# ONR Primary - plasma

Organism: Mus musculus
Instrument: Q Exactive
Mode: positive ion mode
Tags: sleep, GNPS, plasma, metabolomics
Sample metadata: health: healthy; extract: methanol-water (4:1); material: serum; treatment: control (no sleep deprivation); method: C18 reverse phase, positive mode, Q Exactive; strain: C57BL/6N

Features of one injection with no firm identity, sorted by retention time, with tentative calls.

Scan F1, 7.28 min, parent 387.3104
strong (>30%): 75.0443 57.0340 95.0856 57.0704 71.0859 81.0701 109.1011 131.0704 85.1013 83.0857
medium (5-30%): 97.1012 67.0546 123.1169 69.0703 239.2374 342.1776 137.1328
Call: C22H43O5+; most likely C22H42O5 as [M+H]+. No structure assigned. (p = 0.85).
Peaks:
- m/z 239.2374 C16H31O+
- m/z 137.1328 C10H17+
- m/z 131.0704 C6H11O3+
- m/z 123.1169 C9H15+
- m/z 109.1011 C8H13+
- m/z 97.1012 C7H13+
- m/z 95.0856 C7H11+
- m/z 85.1013 C6H13+
- m/z 83.0857 C6H11+
- m/z 81.0701 C6H9+
- m/z 75.0443 C3H7O2+
- m/z 71.0859 C5H11+
- m/z 69.0703 C5H9+
- m/z 67.0546 C5H7+
- m/z 57.0704 C4H9+
- m/z 57.0340 C3H5O+

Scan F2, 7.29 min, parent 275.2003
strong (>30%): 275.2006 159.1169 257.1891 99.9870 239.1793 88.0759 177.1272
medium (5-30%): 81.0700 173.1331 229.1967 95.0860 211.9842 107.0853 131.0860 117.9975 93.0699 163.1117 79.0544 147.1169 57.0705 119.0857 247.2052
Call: Mass differences fit H2O to 257.1891, CO to 247.2052, 2 H2O to 239.1793. Small ions: 173.1331 C13H17+, 163.1117 C11H15O+, 159.1169 C12H15+, 147.1169 C11H15+, 131.0860 C10H11+, 119.0857 C9H11+, 107.0853 C8H11+, 95.0860 C7H11+, 93.0699 C7H9+, 81.0700 C6H9+, 79.0544 C6H7+, 57.0705 C4H9+. No confident formula. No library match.

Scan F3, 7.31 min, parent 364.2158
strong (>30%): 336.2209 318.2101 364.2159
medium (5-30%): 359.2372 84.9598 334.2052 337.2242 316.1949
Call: Mass differences fit CO to 336.2209, CH2O to 334.2052, CH2O2 to 318.2101. Candidate ion formulas, none certain: C17H34NO5S+, score 0.31. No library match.

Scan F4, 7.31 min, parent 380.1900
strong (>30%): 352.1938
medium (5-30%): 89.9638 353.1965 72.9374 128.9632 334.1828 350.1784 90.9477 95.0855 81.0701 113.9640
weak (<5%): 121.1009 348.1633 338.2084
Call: Small ions: 95.0855 C7H11+, 81.0701 C6H9+. Candidate ion formulas, none certain: C20H30NO4S+, score 0.44. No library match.

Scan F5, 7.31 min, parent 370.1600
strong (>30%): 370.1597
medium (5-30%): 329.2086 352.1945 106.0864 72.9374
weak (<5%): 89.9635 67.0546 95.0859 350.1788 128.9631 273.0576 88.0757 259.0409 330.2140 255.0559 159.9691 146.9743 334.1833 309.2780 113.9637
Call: Small ions: 106.0864 C4H12NO2+, 95.0859 C7H11+, 88.0757 C4H10NO+, 67.0546 C5H7+. No confident formula. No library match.

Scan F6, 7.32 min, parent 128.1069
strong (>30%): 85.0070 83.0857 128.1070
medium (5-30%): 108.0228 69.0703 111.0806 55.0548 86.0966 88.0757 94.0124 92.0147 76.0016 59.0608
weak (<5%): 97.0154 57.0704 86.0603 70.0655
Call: Composition C7H14NO+; not identified further.

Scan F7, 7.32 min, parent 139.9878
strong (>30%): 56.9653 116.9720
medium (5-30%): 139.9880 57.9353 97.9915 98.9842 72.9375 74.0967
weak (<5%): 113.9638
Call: Likely inorganic or metal-containing ion. (p = 0.80)

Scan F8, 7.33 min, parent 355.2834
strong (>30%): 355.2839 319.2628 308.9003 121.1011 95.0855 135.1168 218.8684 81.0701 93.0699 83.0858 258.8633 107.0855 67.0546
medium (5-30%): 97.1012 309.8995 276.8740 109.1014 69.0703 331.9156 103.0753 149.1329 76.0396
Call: C21H39O4+; most likely C21H38O4 as [M+H]+. No structure assigned. This scan alone may not settle the call. (p = 0.76).
Peaks:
- m/z 355.2839 precursor
- m/z 319.2628 C21H35O2+ loss of 2 H2O
- m/z 149.1329 C11H17+
- m/z 135.1168 C10H15+
- m/z 121.1011 C9H13+
- m/z 109.1014 C8H13+
- m/z 107.0855 C8H11+
- m/z 103.0753 C5H11O2+
- m/z 97.1012 C7H13+
- m/z 95.0855 C7H11+
- m/z 93.0699 C7H9+
- m/z 83.0858 C6H11+
- m/z 81.0701 C6H9+
- m/z 69.0703 C5H9+
- m/z 67.0546 C5H7+
